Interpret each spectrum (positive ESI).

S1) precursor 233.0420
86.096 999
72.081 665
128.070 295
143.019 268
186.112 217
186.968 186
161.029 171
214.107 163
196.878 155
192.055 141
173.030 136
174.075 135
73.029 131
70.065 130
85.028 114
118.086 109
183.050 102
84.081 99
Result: Fragments with one fitting formula: 85.028 C4H5O2+, 84.081 C5H10N+, 73.029 C3H5O2+, 72.081 C4H10N+, 70.065 C4H8N+. Formula: undetermined. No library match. Retention time: 0.3 min.

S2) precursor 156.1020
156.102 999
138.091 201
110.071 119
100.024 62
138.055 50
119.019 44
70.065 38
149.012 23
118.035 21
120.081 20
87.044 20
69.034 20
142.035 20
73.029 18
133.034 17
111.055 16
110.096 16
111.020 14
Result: Composition C8H14NO2+; not identified further. Retention time: 0.3 min.

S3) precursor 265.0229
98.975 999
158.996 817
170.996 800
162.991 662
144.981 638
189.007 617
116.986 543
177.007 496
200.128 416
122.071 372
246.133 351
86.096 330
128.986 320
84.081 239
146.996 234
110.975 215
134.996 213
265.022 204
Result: Probably not a sample metabolite as such: calcium adduct ion, CaC7H13O8+. Retention time: 0.3 min.

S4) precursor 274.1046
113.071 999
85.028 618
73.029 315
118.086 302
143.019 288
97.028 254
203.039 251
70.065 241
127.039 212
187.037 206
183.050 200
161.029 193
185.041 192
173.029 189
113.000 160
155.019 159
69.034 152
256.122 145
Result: Fragments with one fitting formula: 127.039 C6H7O3+, 118.086 C5H12NO2+, 113.071 C5H9N2O+, 85.028 C4H5O2+, 73.029 C3H5O2+, 70.065 C4H8N+, 69.034 C4H5O+. Commonly read as 70.065 (proline immonium), though other structures fit. Formula: undetermined. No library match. Retention time: 0.3 min.

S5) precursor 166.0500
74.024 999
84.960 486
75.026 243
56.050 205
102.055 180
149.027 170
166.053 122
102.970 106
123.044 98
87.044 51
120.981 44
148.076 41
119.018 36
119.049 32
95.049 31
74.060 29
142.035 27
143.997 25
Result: Fragments with one fitting formula: 102.055 C4H8NO2+, 87.044 C4H7O2+, 74.024 C2H4NO2+, 56.050 C3H6N+. Formula: undetermined. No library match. Retention time: 0.3 min.

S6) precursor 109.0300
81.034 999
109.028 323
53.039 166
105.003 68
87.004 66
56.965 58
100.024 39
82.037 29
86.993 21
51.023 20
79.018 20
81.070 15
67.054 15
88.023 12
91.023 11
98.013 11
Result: C6H5O2+; most likely C6H4O2 as [M+H]+. No structure assigned. Retention time: 0.3 min.
Peak assignments: 109.028 precursor; 81.034 C5H5O+ loss of CO; 53.039 C4H5+ loss of C2O2
Structure candidates for C6H4O2 [M+H]+, most likely first: 1,4-benzoquinone, O=C1C=CC(=O)C=C1: 29%; 1,2-Benzoquinone, O=C1C=CC=CC1=O: 7%; 7-oxabicyclo[2.2.1]hepta-3,5-dien-2-one, O=C1C=C2C=CC1O2: 4%; not listed: 60%

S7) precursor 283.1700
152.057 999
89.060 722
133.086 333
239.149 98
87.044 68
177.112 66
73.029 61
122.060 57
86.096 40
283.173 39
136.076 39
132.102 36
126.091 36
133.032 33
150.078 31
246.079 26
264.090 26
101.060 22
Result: Fragments with one fitting formula: 89.060 C4H9O2+, 87.044 C4H7O2+, 73.029 C3H5O2+. Commonly read as 89.060 (polyethylene glycol unit), though other structures fit. Formula: undetermined. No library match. Retention time: 0.4 min.

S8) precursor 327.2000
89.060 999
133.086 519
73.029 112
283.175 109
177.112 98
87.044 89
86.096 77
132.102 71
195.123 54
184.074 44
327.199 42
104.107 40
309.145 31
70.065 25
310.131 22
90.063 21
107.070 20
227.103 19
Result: Likely heptaethylene glycol, OCCOCCOCCOCCOCCOCCOCCO (C14H30O8, [M+H]+). Likely class: Organooxygen compounds. Retention time: 0.4 min.
Peak assignments: 327.199 precursor; 283.175 C12H27O7+ loss of C2H4O; 195.123 C8H19O5+; 177.112 C8H17O4+; 133.086 C6H13O3+; 89.060 C4H9O2+; 87.044 C4H7O2+; 73.029 C3H5O2+
Structure candidates for C14H30O8 [M+H]+, most likely first: heptaethylene glycol, OCCOCCOCCOCCOCCOCCOCCO: 72%; not listed: 28%

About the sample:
Source given for the study: environmental samples
Instrument: Q Exactive
Preparation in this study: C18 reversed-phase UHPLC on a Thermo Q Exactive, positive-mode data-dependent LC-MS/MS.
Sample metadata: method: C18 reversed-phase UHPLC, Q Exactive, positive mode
Project: EMP 500 Metabolomics
Keywords: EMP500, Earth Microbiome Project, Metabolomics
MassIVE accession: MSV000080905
